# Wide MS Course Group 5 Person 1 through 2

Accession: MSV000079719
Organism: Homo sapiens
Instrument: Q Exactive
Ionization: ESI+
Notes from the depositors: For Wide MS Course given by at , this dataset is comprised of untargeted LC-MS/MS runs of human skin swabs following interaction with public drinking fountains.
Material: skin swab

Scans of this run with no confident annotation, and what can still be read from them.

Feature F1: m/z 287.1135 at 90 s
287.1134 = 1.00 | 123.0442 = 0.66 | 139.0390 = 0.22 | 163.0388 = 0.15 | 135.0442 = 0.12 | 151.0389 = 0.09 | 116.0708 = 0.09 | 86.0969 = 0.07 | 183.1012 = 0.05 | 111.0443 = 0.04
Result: Tentative formulas, best first: C14H15N4O3+, score 0.54. Top candidate: [M+H]+ of C14H14N4O3. If C14H15N4O3+: fragments: 163.0388 C9H7O3+, 151.0389 C8H7O3+, 139.0390 C7H7O3+, 135.0442 C8H7O2+, 123.0442 C7H7O2+, 116.0708 C5H10NO2+, 111.0443 C6H7O2+.

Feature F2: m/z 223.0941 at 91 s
223.0940 = 1.00 [C10H16NaO4+ precursor] | 177.0907 = 0.03 | 207.1029 = 0.03 | 111.0807 = 0.03 [C7H11O+ (loss of C3H5NaO3)] | 123.0806 = 0.03 | 205.0843 = 0.02 [C10H14NaO3+ (loss of H2O)] | 149.0961 = 0.02 [C10H13O+ (loss of H3NaO3)] | 99.0445 = 0.02 [C5H7O2+ (loss of C5H9NaO2)] | 207.1411 = 0.02 | 95.0495 = 0.02 [C6H7O+ (loss of C4H9NaO3)]
Result: Tentative composition C10H16NaO4+.

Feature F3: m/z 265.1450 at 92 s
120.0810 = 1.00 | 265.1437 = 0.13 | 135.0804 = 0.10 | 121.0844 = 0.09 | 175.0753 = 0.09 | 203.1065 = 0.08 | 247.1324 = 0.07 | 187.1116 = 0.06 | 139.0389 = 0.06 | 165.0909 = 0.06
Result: By mass alone: 120.0810 C8H10N+.

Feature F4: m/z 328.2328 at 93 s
283.1749 = 1.00 [C12H27O7+ (loss of C2H7N)] | 89.0602 = 0.72 [C4H9O2+] | 133.0860 = 0.59 [C6H13O3+ (loss of C8H21NO4)] | 177.1120 = 0.21 [C8H17O4+ (loss of C6H17NO3)] | 284.1781 = 0.17 | 328.2325 = 0.09 [C14H34NO7+ precursor] | 239.1486 = 0.05 [C10H23O6+ (loss of C4H11NO)] | 134.0893 = 0.04 | 195.1226 = 0.04 [C8H19O5+ (loss of C6H15NO2)] | 90.0635 = 0.04
Result: [M+NH4]+ of C14H30O7; best candidate, uncertain: CCOCCOCCOCCOCCOCCOCCO.
Ranked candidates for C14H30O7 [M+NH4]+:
CCOCCOCCOCCOCCOCCOCCO 62%
none of these 38%

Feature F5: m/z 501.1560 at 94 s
501.1575 = 1.00 [C20H30NaO13+ precursor] | 137.0597 = 0.54 [C8H9O2+] | 138.0630 = 0.09 | 317.0892 = 0.02 | 140.0700 = 0.02 | 369.1219 = 0.02 | 129.1040 = 0.02 | 86.0978 = 0.02 | 139.0406 = 0.02 | 123.0451 = 0.01
Result: [M+Na]+ of C20H30O13; a weak lead is Kelampayoside A, COc1cc(OC2OC(COC3OCC(O)(CO)C3O)C(O)C(O)C2O)cc(OC)c1OC or something close to it. This scan alone may not settle the call.
Ranked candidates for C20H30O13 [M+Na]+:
Kelampayoside A, COc1cc(OC2OC(COC3OCC(O)(CO)C3O)C(O)C(O)C2O)cc(OC)c1OC 13%
COc1cc(OC2OC(COC3OCC(O)C(O)C3O)C(O)C(O)C2O)cc(OC)c1OC 4%
none of these 83%

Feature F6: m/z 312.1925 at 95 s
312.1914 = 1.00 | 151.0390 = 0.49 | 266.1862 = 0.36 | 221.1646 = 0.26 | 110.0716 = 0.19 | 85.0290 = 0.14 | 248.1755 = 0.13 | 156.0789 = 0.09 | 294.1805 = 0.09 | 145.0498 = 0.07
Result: By mass alone: 85.0290 C4H5O2+.

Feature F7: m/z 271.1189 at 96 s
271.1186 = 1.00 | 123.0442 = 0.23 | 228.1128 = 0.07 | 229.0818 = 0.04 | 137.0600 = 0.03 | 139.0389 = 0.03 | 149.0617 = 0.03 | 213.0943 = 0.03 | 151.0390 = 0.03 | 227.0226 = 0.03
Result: Losses from the precursor: HNCO to 228.1128. Tentative formulas, best first: C14H15N4O2+, score 0.36.

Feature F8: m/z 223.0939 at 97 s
223.0940 = 1.00 [C10H16NaO4+ precursor] | 99.0445 = 0.03 [C5H7O2+ (loss of C5H9NaO2)] | 149.0960 = 0.03 [C10H13O+ (loss of H3NaO3)] | 95.0496 = 0.03 [C6H7O+ (loss of C4H9NaO3)] | 207.0999 = 0.03 | 123.0806 = 0.02 | 207.1376 = 0.02 | 109.0650 = 0.02 [C7H9O+ (loss of C3H7NaO3)] | 205.0841 = 0.02 [C10H14NaO3+ (loss of H2O)] | 165.0909 = 0.02 [C10H13O2+ (loss of H3NaO2)]
Result: Tentative composition C10H16NaO4+.

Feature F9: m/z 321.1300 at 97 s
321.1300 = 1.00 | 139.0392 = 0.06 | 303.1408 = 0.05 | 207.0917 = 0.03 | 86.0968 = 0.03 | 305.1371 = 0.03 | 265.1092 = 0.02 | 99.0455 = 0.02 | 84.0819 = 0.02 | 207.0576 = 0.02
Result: By mass alone: 139.0392 C7H7O3+, 86.0968 C5H12N+.

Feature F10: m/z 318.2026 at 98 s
200.1029 = 1.00 [C8H14N3O3+ (loss of C6H14O2)] | 116.0709 = 0.58 [C5H10NO2+] | 85.0402 = 0.28 [C3H5N2O+] | 318.2015 = 0.20 [C14H28N3O5+ precursor] | 159.0764 = 0.19 [C6H11N2O3+ (loss of C8H17NO2)] | 182.0925 = 0.16 | 300.1915 = 0.15 [C14H26N3O4+ (loss of H2O)] | 261.1306 = 0.15 | 137.0708 = 0.14 [C7H9N2O+ (loss of C7H19NO4)] | 113.0713 = 0.10 [C5H9N2O+]
Result: Tentative composition C14H28N3O5+.

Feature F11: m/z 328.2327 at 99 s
283.1749 = 1.00 [C12H27O7+ (loss of C2H7N)] | 89.0602 = 0.71 [C4H9O2+] | 133.0860 = 0.58 [C6H13O3+ (loss of C8H21NO4)] | 177.1121 = 0.22 [C8H17O4+ (loss of C6H17NO3)] | 284.1782 = 0.16 | 328.2327 = 0.09 [C14H34NO7+ precursor] | 116.0710 = 0.04 | 239.1487 = 0.04 [C10H23O6+ (loss of C4H11NO)] | 90.0636 = 0.04 | 134.0895 = 0.03
Result: [M+NH4]+ of C14H30O7; best candidate, uncertain: CCOCCOCCOCCOCCOCCOCCO. Likely class: Organooxygen compounds.
Ranked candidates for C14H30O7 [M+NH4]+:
CCOCCOCCOCCOCCOCCOCCO 62%
none of these 38%

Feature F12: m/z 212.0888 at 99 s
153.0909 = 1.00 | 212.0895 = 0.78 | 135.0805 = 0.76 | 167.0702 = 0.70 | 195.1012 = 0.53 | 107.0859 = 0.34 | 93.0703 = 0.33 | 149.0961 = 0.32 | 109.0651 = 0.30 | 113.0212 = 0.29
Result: Tentative composition C8H15NNaO4+.

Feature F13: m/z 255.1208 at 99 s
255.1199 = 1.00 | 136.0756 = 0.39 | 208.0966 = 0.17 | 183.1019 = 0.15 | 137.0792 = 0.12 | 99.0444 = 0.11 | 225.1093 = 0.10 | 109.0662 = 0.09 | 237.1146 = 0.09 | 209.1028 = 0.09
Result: By mass alone: 99.0444 C5H7O2+.

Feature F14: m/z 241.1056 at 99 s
241.1085 = 1.00 [C12H17O5+ precursor] | 99.0444 = 0.43 [C5H7O2+ (loss of C7H10O3)] | 223.0957 = 0.34 [C12H15O4+ (loss of H2O)] | 109.0651 = 0.33 [C7H9O+ (loss of C5H8O4)] | 95.0496 = 0.33 [C6H7O+ (loss of C6H10O4)] | 123.0805 = 0.32 | 181.0856 = 0.30 [C10H13O3+ (loss of C2H4O2)] | 195.1012 = 0.24 [C11H15O3+ (loss of CH2O2)] | 149.0959 = 0.21 [C10H13O+ (loss of C2H4O4)] | 165.0910 = 0.20 [C10H13O2+ (loss of C2H4O3)]
Result: Tentative composition C12H17O5+.

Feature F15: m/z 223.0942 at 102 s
223.0940 = 1.00 [C10H16NaO4+ precursor] | 136.1120 = 0.10 | 99.0444 = 0.08 [C5H7O2+ (loss of C5H9NaO2)] | 207.1376 = 0.07 | 165.0908 = 0.06 [C10H13O2+ (loss of H3NaO2)] | 149.0961 = 0.06 [C10H13O+ (loss of H3NaO3)] | 111.0807 = 0.06 [C7H11O+ (loss of C3H5NaO3)] | 95.0495 = 0.06 [C6H7O+ (loss of C4H9NaO3)] | 123.0806 = 0.05 | 109.0651 = 0.05 [C7H9O+ (loss of C3H7NaO3)]
Result: Likely formula C10H16O4 ([M+Na]+, ion C10H16NaO4+).
